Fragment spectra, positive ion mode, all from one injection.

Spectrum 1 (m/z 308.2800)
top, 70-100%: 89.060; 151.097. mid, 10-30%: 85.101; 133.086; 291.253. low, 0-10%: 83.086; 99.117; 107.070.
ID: [M+NH4]+ of C16H34O4; a weak lead is 2-[2-(2-decoxyethoxy)ethoxy]ethanol, CCCCCCCCCCOCCOCCOCCO or something close to it. Class: Organooxygen compounds. It comes off at 361 s.
Annotated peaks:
- m/z 85.101 C6H13+
- m/z 107.070 C4H11O3+
- m/z 151.097 C6H15O4+
- m/z 291.253 C16H35O4+
Candidates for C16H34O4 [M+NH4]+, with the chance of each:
- 2-[2-(2-decoxyethoxy)ethoxy]ethanol, CCCCCCCCCCOCCOCCOCCO: 56%
- 2-[2-[2-(8-methylnonoxy)ethoxy]ethoxy]ethanol, CC(C)CCCCCCCOCCOCCOCCO: 11%
- not listed: 33%

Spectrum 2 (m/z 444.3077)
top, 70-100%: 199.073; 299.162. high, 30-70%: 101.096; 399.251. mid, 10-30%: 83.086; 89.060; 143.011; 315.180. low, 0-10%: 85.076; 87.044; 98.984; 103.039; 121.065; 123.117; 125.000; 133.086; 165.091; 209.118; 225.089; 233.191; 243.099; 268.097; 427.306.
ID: Likely formula C20H43O7P ([M+NH4]+, ion C20H47NO7P+). It comes off at 361 s.
Annotated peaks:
- m/z 83.086 C6H11+
- m/z 89.060 C4H9O2+
- m/z 98.984 H4O4P+
- m/z 101.096 C6H13O+
- m/z 121.065 C8H9O+
- m/z 133.086 C6H13O3+
- m/z 143.011 C2H8O5P+
- m/z 165.091 C10H13O2+
- m/z 199.073 C6H16O5P+
- m/z 299.162 C12H28O6P+
- m/z 399.251 C18H40O7P+
Candidates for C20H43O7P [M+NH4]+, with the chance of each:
- CCCCCCOCCOP(=O)(OCCOCCCC)OCCOCCCC (in silico): 10%
- not listed: 90%

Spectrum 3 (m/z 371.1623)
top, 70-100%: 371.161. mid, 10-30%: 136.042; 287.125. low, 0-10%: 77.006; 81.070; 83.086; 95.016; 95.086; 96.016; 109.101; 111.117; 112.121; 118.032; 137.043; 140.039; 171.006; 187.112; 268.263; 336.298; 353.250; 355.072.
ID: Reads as siloxane background ion. A better scan would help confirm this. It comes off at 362 s.

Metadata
Mass spectrometer: Q Exactive
Run type: pooled QC
Title: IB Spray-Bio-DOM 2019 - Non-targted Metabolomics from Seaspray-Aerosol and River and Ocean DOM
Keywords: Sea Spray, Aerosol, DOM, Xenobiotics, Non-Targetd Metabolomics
